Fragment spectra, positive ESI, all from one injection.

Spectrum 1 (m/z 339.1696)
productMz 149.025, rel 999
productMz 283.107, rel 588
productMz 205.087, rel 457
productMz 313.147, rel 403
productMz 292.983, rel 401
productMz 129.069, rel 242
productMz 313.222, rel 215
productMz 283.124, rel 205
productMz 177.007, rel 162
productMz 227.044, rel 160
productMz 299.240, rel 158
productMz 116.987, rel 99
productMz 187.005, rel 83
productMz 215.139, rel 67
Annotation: Losses from the precursor: C4H8 to 283.107. Ranked ion formulas (unconfirmed): C20H23N2O3+ (56% of fragment height). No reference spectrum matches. Observed at 1.1 min.

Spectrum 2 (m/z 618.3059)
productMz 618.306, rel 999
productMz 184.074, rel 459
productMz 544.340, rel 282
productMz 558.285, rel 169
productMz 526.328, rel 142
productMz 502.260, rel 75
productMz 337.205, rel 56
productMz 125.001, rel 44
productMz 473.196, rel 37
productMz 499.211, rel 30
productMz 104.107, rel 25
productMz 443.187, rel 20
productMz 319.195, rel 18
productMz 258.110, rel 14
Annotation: Losses from the precursor: C2H4O2 to 558.285. Low-mass fragments fit 104.107 C5H14NO+. Formula: undetermined. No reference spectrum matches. Observed at 1.4 min.

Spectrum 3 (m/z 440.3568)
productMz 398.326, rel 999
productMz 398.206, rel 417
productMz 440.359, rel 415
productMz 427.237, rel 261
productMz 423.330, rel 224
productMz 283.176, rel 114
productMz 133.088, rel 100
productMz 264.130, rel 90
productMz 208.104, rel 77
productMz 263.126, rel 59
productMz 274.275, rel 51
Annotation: Tentative composition C22H50NO7+. This scan alone may not settle the call. Observed at 1.1 min.

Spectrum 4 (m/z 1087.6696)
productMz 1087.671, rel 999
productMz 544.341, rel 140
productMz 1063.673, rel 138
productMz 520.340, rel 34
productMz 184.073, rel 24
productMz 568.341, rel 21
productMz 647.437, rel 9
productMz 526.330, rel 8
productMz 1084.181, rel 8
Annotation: Tentative composition C56H101N2O14P2+. Another ion of the same compound would help confirm this. Observed at 1.2 min.

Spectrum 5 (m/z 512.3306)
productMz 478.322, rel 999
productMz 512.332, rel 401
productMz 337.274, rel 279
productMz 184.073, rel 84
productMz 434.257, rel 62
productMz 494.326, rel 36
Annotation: Tentative composition C24H51NO8P+. This scan alone may not settle the call. Much of the strong signal is not assigned to this ion. Observed at 1.2 min.

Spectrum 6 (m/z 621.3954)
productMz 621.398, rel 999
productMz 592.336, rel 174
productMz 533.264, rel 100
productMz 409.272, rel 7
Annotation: Tentative composition C30H62KO10+. Another ion of the same compound would help confirm this. Observed at 1.6 min.

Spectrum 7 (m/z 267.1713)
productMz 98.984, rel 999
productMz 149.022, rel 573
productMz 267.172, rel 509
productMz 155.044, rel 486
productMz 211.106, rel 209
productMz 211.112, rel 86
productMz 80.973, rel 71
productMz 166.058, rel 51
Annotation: Composition C12H28O4P+; not identified further. This scan alone may not settle the call. Observed at 1.2 min.

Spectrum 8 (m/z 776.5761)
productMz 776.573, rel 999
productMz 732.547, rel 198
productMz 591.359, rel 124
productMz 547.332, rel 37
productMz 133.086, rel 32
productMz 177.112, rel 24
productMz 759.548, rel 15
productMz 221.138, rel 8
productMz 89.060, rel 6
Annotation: Tentative composition C38H82NO14+. This scan alone may not settle the call. Observed at 1.5 min.
Candidates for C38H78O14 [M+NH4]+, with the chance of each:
  CCCCCCCCCCCCOCCOCCOCCOCCOCCOCCOCCOCCOCCOCCOCCOCCOCCO 14%
  not listed 86%
Peaks:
  776.573 = C38H82NO14+ precursor
  759.548 = C38H79O14+ (loss of NH3)
  591.359 = C26H55O14+
  547.332 = C24H51O13+
  221.138 = C10H21O5+
  177.112 = C8H17O4+
  133.086 = C6H13O3+

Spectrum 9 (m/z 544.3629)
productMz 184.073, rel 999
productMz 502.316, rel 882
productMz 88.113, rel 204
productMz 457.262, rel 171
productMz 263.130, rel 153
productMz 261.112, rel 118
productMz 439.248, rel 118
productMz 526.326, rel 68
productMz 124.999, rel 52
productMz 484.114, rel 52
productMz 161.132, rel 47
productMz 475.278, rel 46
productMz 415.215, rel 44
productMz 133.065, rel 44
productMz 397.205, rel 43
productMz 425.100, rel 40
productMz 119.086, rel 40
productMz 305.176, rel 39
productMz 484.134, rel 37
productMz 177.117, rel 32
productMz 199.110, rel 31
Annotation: Losses from the precursor: C3H6 to 502.316. Low-mass fragments fit 88.113 C5H14N+. Ranked ion formulas (unconfirmed): C32H50NO6+ (70% of fragment height). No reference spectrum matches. Observed at 1.1 min.

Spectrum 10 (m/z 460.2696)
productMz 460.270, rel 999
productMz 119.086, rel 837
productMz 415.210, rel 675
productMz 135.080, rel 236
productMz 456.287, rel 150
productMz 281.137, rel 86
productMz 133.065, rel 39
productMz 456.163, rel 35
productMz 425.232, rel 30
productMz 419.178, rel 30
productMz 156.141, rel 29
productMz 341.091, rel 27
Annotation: Tentative composition C26H38NO6+. Observed at 1.1 min.
Peaks:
  460.270 = C26H38NO6+ precursor
  415.210 = C24H31O6+ (loss of C2H7N)
  281.137 = C15H21O5+
  135.080 = C9H11O+
  133.065 = C9H9O+
  119.086 = C9H11+

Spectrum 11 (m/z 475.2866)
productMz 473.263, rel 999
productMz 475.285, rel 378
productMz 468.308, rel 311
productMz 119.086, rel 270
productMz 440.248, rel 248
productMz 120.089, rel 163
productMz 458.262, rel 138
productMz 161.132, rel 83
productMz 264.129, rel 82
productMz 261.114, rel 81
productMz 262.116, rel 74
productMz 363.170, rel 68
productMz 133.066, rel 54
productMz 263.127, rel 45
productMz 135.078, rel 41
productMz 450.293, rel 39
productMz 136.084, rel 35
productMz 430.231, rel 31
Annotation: Losses from the precursor: NH3 to 458.262, H2O + NH3 to 440.248. Low-mass fragments fit 161.132 C12H17+, 119.086 C9H11+. Formula: undetermined. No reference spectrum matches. Observed at 1.1 min.

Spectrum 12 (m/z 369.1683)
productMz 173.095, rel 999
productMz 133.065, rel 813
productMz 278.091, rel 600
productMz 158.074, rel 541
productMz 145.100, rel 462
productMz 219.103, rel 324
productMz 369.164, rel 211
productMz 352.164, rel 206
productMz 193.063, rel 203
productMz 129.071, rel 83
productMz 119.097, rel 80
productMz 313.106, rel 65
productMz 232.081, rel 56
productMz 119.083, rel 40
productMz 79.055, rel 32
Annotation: Tentative composition C20H26NaO5+. This scan alone may not settle the call. Observed at 1.0 min.
Peaks:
  369.164 = C20H26NaO5+ precursor
  352.164 = C20H25NaO4+•
  313.106 = C16H18NaO5+ (loss of C4H8)
  219.103 = C13H15O3+
  193.063 = C12H10NaO+
  133.065 = C9H9O+
  129.071 = C10H9+

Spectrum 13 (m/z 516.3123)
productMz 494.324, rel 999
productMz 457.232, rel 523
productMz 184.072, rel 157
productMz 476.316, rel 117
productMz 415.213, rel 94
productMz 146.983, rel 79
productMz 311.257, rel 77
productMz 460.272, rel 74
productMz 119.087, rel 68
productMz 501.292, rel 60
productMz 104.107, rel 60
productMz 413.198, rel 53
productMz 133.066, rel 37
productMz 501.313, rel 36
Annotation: Low-mass fragments fit 119.087 C9H11+, 104.107 C5H14NO+. Formula: undetermined. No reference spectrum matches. Observed at 1.1 min.

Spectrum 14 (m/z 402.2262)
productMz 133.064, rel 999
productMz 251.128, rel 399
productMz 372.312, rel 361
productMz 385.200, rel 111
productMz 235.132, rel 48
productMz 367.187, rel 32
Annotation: Tentative composition C23H32NO5+. Observed at 1.0 min.
Peaks:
  385.200 = C23H29O5+ (loss of NH3)
  251.128 = C14H19O4+
  235.132 = C14H19O3+
  133.064 = C9H9O+

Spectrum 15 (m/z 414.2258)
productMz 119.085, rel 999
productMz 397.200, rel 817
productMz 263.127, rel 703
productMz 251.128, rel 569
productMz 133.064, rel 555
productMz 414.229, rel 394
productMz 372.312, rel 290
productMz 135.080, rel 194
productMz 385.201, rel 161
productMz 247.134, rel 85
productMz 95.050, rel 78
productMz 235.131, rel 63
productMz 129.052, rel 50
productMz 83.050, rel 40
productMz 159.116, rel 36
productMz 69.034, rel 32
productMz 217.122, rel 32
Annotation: C24H32NO5+; most likely C24H28O5 as [M+NH4]+. No structure assigned. Observed at 1.0 min.
Peaks:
  414.229 = C24H32NO5+ precursor
  397.200 = C24H29O5+ (loss of NH3)
  385.201 = C23H29O5+ (loss of CH3N)
  263.127 = C15H19O4+
  251.128 = C14H19O4+
  247.134 = C15H19O3+
  235.131 = C14H19O3+
  135.080 = C9H11O+
  133.064 = C9H9O+
  119.085 = C9H11+
  95.050 = C6H7O+

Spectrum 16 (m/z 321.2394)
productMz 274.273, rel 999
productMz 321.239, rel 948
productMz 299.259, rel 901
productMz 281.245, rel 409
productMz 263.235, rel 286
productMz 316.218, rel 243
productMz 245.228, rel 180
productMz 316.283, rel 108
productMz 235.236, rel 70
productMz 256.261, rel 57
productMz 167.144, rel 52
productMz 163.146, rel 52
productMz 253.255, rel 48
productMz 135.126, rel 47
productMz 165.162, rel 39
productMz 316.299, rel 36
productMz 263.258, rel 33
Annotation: Tentative composition C18H34NaO3+. Another ion of the same compound would help confirm this. Much of the strong signal is not assigned to this ion. Observed at 1.1 min.

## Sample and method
Species: Mus musculus
This injection: time: 10 months; material: plasma; treatment: maternal Western diet plus BPA
Dataset: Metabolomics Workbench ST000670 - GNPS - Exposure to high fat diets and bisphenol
